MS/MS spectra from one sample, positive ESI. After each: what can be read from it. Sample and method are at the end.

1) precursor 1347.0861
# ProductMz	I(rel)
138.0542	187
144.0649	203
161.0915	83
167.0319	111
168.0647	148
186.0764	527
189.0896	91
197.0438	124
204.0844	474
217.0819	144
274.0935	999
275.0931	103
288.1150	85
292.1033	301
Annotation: Small ions: 161.0915 C6H13N2O3+, 144.0649 C6H10NO3+. Formula: undetermined. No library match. Elutes at 4.0 min.

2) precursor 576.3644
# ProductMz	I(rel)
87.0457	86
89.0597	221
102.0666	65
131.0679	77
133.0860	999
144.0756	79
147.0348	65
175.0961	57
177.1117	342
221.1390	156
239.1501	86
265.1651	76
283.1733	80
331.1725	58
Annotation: Small ions: 133.0860 C6H13O3+, 89.0597 C4H9O2+. Often a marker: 133.0860 (polyethylene glycol unit), 89.0597 (polyethylene glycol unit); isomers are possible. Formula: undetermined. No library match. Elutes at 3.8 min.

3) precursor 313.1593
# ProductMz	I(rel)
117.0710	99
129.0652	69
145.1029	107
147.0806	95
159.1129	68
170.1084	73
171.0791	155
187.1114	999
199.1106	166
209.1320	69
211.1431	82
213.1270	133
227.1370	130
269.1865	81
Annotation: Ranked ion formulas (unconfirmed): C23H21O+ 0.59. Assuming C23H21O+: main product ions: 213.1270 C15H17O+, 209.1320 C16H17+, 199.1106 C14H15O+, 187.1114 C13H15O+, 147.0806 C10H11O+. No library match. Elutes at 7.2 min.

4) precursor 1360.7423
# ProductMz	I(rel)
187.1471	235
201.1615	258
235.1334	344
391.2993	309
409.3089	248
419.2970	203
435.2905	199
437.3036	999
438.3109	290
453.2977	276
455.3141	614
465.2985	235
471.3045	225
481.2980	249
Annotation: [M+H]+ of C72H110O24; probably Coreanoside F1, CC1CCC2(C(=O)OC3OC(CO)C(O)C(O)C3O)CCC3(C)C(=CCC4C5(C)CC(O)C(O)C(C)(C(=O)OC6C(O)CC7(C)C(CCC8(C)C7CC=C7C9C(C(=O)OC%10OC(CO)C(O)C(O)C%10O)(CCC(C)C9(C)O)CCC78C)C6(CO)C(=O)O)C5CCC43C)C2C1(C)O or a near isomer. The selected precursor is its M+1 isotope peak. Elutes at 4.3 min.

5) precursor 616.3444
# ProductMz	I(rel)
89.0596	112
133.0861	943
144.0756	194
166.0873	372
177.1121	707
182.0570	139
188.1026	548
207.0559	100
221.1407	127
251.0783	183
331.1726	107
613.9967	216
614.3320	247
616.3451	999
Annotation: Small ions: 133.0861 C6H13O3+, 89.0596 C4H9O2+. Often a marker: 133.0861 (polyethylene glycol unit); isomers are possible. Formula: undetermined. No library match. Elutes at 3.8 min.

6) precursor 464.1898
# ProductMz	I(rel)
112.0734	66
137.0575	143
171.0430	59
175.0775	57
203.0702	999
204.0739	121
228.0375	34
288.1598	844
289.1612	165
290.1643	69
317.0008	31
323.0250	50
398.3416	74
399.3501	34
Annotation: Likely formula C23H29NO9 ([M+H]+, ion C23H30NO9+). A better scan would help confirm this. Elutes at 3.2 min.
Ranked candidates for C23H29NO9 [M+H]+: COc1cc(C=CC=CC(=O)N2CCCCC2)ccc1OC1OC(C(=O)O)C(O)C(O)C1O (in silico): 0.16; other: 0.84

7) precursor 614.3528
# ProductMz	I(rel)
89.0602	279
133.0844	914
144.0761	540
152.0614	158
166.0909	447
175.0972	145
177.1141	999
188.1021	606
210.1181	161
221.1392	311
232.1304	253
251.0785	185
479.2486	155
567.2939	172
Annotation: Small ions: 144.0761 C5H10N3O2+, 89.0602 C4H9O2+. Often a marker: 89.0602 (polyethylene glycol unit); isomers are possible. Formula: undetermined. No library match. Elutes at 3.8 min.

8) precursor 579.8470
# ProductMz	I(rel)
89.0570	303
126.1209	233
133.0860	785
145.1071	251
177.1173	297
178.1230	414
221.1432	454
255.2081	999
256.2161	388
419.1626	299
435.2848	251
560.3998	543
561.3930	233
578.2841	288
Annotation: Small ions: 133.0860 C6H13O3+. Often a marker: 133.0860 (polyethylene glycol unit); isomers are possible. Formula: undetermined. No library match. Elutes at 3.2 min.

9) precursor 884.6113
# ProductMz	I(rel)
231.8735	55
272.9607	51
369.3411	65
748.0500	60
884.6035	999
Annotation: Ion formula probably C46H87NNaO13+. This ion alone may not settle the call. Elutes at 13.6 min.

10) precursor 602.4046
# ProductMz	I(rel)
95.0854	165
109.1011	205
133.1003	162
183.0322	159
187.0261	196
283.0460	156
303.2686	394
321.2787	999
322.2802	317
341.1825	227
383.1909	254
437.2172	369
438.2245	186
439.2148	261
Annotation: Small ions: 133.1003 C10H13+, 109.1011 C8H13+, 95.0854 C7H11+. Formula: undetermined. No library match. Elutes at 11.2 min.

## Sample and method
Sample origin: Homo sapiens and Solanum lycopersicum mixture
Acquired on: maXis
Study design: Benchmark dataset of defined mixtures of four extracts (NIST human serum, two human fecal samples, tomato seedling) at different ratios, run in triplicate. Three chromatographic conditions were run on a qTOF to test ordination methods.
Extract: 70/30 methanol/water, SPE Oasis HLB
Serum percent: 75
Material: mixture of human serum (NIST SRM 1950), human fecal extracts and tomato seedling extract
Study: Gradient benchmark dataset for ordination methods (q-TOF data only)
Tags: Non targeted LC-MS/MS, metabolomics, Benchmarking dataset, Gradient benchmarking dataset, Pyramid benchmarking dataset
